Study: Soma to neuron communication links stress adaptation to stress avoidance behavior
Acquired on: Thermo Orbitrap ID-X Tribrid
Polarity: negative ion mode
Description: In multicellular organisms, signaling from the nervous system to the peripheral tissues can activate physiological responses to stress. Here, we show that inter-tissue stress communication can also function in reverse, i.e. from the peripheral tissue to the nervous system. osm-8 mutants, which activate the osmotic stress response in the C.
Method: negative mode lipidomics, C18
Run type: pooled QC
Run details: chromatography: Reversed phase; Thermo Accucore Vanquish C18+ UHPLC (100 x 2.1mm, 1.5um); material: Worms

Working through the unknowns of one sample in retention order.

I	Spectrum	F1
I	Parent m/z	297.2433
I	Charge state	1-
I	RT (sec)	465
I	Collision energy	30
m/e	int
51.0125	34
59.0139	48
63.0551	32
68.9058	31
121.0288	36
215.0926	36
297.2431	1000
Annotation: The ion is C18H33O3-. A better scan would help confirm this.

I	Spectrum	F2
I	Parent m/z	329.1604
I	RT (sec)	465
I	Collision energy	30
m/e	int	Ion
59.0138	1000	C2H3O2-
87.0088	412	C3H3O3-
99.0459	224	C5H7O2-
143.0717	281	C7H11O3-
176.1695	210
312.9266	186
329.1610	679	C16H25O7- (precursor)
Annotation: Ion formula probably C16H25O7-. A better scan would help confirm this. (p = 0.83) The spectrum may be mixed.

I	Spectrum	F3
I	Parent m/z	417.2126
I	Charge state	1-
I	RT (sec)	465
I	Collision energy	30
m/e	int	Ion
59.0139	1000	C2H3O2-
60.9949	106
68.0290	89
149.9878	93
213.1187	100
397.0364	94
Annotation: The ion is C20H33O9-. A better scan would help confirm this. (p = 0.95) The spectrum may be mixed.

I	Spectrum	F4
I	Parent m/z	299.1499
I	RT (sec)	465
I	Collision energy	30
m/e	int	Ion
59.0139	917	C2H3O2-
87.0092	1000	C3H3O3-
105.0285	355
113.0610	464	C6H9O2-
217.0025	544
299.1495	818	C15H23O6- (precursor)
Annotation: Ion formula probably C15H23O6-. (p = 0.54) The spectrum may be mixed.

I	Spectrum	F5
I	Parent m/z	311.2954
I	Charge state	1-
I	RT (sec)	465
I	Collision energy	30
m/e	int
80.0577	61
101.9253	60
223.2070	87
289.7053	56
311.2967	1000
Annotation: Ion formula probably C20H39O2-. May be an in-source fragment. The spectrum may be mixed.

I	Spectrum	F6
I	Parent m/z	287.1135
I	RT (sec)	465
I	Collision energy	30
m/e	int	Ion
57.0346	93	C3H5O-
59.0138	1000	C2H3O2-
77.0579	50
87.0089	72	C3H3O3-
99.0453	70	C5H7O2-
148.1359	49
201.0782	55
203.9743	145
227.9742	128
287.1140	83	C13H19O7- (precursor)
Annotation: Ion formula probably C13H19O7-. (p = 0.56) The spectrum may be mixed.

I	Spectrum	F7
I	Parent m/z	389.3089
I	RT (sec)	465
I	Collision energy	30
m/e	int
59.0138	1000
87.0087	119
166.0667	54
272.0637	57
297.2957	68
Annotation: Ranked ion formulas (unconfirmed): C22H45O3S- (score 0.31, explains 76%). The spectrum may be mixed.

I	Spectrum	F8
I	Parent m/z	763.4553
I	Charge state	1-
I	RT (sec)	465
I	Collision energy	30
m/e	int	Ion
246.7790	98
255.2328	416	C16H31O2-
257.2284	213	C19H29-
290.7763	89
301.2174	1000	C20H29O2-
302.2216	149
409.9745	90
418.0113	98
Annotation: Ion formula probably C42H68O10P-.
